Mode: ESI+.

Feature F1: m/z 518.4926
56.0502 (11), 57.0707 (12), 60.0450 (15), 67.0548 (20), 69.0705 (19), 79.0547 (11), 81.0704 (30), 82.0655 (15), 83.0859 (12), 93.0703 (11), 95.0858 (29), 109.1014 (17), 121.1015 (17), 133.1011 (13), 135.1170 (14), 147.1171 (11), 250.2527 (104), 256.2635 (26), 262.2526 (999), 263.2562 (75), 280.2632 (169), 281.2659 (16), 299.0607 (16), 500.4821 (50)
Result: Ion formula C34H64NO2+; adduct and structure open. Retention 3425 s.

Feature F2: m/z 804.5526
59.0499 (18), 60.0815 (15), 76.9695 (12), 86.0972 (119, C5H12N+), 90.9770 (25), 95.0859 (15), 146.9818 (117, C2H5NaO4P+), 184.0732 (999), 620.4750 (54), 621.4756 (31)
Result: Ion formula probably C44H80NNaO8P+. (p = 0.87). Retention 3527 s.

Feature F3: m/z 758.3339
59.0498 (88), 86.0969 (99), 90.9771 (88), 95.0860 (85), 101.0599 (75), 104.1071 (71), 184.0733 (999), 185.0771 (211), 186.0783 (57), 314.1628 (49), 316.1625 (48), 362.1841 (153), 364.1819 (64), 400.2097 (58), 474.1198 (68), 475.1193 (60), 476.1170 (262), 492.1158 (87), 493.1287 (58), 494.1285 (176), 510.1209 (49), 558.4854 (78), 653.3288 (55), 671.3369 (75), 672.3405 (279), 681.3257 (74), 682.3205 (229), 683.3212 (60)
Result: Low-mass fragments fit 104.1071 C5H14NO+, 101.0599 C5H9O2+, 95.0860 C7H11+, 86.0969 C5H12N+, 59.0498 C3H7O+. Retention 3419 s.

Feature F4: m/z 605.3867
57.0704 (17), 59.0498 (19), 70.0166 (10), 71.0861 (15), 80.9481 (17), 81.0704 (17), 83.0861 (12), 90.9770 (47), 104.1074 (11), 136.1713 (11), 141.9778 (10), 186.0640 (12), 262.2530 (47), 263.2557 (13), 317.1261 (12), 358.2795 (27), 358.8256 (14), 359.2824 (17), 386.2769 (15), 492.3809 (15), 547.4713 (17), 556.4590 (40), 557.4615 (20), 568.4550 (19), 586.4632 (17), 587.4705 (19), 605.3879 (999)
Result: Low-mass fragments fit 104.1074 C5H14NO+, 83.0861 C6H11+, 81.0704 C6H9+, 71.0861 C5H11+, 59.0498 C3H7O+, 57.0704 C4H9+. Retention 3424 s.

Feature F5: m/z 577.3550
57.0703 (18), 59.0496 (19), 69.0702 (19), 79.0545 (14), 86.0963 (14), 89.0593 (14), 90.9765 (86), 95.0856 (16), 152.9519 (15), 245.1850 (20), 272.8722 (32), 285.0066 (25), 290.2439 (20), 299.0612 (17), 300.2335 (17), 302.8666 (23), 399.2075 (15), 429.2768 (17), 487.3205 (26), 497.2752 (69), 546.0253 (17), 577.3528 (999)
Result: Low-mass fragments fit 95.0856 C7H11+, 86.0963 C5H12N+, 79.0545 C6H7+, 69.0702 C5H9+, 59.0496 C3H7O+, 57.0703 C4H9+. Retention 3538 s.

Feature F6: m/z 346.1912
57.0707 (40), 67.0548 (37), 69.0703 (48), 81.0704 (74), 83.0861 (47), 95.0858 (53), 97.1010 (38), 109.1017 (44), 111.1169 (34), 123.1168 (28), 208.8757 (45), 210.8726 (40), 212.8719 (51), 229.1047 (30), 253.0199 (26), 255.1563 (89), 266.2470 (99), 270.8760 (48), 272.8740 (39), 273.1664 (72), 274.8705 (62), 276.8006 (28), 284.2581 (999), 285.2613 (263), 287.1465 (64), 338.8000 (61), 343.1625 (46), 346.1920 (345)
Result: Low-mass fragments fit 95.0858 C7H11+, 81.0704 C6H9+. Retention 3502 s.

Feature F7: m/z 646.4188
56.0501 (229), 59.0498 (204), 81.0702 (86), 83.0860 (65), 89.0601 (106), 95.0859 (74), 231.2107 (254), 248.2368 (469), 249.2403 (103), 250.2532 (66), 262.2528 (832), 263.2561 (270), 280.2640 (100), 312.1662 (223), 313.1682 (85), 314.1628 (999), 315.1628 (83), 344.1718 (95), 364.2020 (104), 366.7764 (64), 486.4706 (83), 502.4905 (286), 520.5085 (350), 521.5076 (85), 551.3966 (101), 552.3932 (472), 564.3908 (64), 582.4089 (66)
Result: Low-mass fragments fit 95.0859 C7H11+, 89.0601 C4H9O2+, 83.0860 C6H11+, 81.0702 C6H9+, 59.0498 C3H7O+, 56.0501 C3H6N+. Retention 3537 s.

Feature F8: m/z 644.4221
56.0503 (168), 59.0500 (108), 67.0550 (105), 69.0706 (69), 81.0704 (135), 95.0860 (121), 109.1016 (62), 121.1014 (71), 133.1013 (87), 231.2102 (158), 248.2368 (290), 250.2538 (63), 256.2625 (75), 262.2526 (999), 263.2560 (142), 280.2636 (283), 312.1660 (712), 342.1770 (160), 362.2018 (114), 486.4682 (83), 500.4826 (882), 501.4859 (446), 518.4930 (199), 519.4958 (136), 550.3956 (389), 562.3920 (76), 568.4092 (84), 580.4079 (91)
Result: Low-mass fragments fit 133.1013 C10H13+, 121.1014 C9H13+, 109.1016 C8H13+, 95.0860 C7H11+, 81.0704 C6H9+, 69.0706 C5H9+, 67.0550 C5H7+. Retention 3466 s.

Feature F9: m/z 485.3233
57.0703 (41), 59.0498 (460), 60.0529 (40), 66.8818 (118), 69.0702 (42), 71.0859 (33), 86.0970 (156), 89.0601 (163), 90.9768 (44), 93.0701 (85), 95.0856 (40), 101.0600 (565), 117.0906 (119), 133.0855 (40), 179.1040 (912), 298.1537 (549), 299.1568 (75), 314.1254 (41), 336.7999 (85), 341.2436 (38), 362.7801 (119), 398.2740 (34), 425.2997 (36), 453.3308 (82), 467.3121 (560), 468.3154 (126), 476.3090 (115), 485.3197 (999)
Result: Low-mass fragments fit 101.0600 C5H9O2+, 93.0701 C7H9+, 89.0601 C4H9O2+, 86.0970 C5H12N+, 59.0498 C3H7O+. Retention 3393 s.

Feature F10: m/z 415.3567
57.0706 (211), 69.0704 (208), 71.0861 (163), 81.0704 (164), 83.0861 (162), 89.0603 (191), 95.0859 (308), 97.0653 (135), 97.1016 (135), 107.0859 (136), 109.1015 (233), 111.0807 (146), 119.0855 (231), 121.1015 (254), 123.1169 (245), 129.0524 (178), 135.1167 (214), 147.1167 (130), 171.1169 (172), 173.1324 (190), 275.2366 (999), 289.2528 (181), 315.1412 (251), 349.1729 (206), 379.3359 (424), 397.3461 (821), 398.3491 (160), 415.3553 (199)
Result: Losses from the precursor: 2 H2O to 379.3359. Low-mass fragments fit 173.1324 C13H17+, 171.1169 C13H15+, 147.1167 C11H15+, 135.1167 C10H15+, 123.1169 C9H15+, 121.1015 C9H13+, 119.0855 C9H11+, 111.0807 C7H11O+, 109.1015 C8H13+, 107.0859 C8H11+, 97.1016 C7H13+, 97.0653 C6H9O+, 95.0859 C7H11+, 89.0603 C4H9O2+, 83.0861 C6H11+, 81.0704 C6H9+, 71.0861 C5H11+, 69.0704 C5H9+, 57.0706 C4H9+. Retention 3395 s.

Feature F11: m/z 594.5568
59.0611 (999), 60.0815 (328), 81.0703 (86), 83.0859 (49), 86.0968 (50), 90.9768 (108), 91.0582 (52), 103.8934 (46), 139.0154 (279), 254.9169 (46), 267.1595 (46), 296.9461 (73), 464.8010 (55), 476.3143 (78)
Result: Formula candidates: C36H72N3O3+ (score 0.38, explains 48%). Low-mass fragments fit 86.0968 C5H12N+, 81.0703 C6H9+, 60.0815 C3H10N+, 59.0611 C2H7N2+. Retention 3377 s.

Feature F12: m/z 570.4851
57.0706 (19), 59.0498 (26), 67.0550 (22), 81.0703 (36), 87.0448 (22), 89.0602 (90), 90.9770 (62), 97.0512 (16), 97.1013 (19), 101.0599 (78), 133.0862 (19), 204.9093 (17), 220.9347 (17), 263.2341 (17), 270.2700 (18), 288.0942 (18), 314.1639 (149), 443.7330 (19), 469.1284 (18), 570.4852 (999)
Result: Low-mass fragments fit 133.0862 C6H13O3+, 101.0599 C5H9O2+, 97.1013 C7H13+, 97.0512 C3H5N4+, 89.0602 C4H9O2+, 87.0448 C4H7O2+, 81.0703 C6H9+, 59.0498 C3H7O+, 57.0706 C4H9+. Retention 3518 s.

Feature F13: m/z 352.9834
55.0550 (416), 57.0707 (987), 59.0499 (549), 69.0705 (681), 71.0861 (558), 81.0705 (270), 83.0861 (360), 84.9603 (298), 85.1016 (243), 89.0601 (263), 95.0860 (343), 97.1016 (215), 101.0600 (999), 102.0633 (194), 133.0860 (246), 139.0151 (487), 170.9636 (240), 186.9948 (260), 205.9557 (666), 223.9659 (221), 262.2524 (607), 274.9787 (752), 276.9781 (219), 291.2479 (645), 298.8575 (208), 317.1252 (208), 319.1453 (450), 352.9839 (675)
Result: Low-mass fragments fit 133.0860 C6H13O3+, 101.0600 C5H9O2+, 97.1016 C7H13+, 95.0860 C7H11+, 89.0601 C4H9O2+, 85.1016 C6H13+, 83.0861 C6H11+, 81.0705 C6H9+, 71.0861 C5H11+, 69.0705 C5H9+. Retention 3364 s.

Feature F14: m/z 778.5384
67.0548 (17), 83.0861 (14), 86.0969 (209, C5H12N+), 87.0998 (17), 93.0705 (15), 95.0860 (11), 104.1072 (11), 107.0859 (13), 125.0000 (13), 146.9816 (380, C2H5NaO4P+), 147.9850 (13), 184.0732 (999), 185.0777 (15), 311.2586 (18), 312.2623 (11), 336.2210 (38), 349.9430 (10), 354.2335 (36), 450.1512 (17), 464.2216 (10), 558.4891 (18), 559.4801 (11), 572.4725 (19), 593.4543 (40), 594.4567 (180), 595.4570 (86)
Result: Ion formula probably C42H78NNaO8P+. Class: Glycerophospholipids. (p = 0.57). Retention 3391 s.

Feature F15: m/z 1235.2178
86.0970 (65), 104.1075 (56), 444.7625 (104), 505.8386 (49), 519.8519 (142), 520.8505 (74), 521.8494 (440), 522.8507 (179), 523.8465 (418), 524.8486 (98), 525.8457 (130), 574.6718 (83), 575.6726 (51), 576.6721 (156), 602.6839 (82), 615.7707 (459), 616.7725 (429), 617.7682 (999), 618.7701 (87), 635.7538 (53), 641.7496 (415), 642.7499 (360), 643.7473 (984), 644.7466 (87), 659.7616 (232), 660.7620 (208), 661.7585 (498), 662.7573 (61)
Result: Low-mass fragments fit 104.1075 C5H14NO+, 86.0970 C5H12N+. Retention 3453 s.

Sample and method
Organism: Bathymodiolus puteoserpentis
MS platform: Q Exactive
Preparation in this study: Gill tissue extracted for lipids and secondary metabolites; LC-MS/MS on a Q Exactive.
Material: gill tissue
Project: Bathymodiolus comp
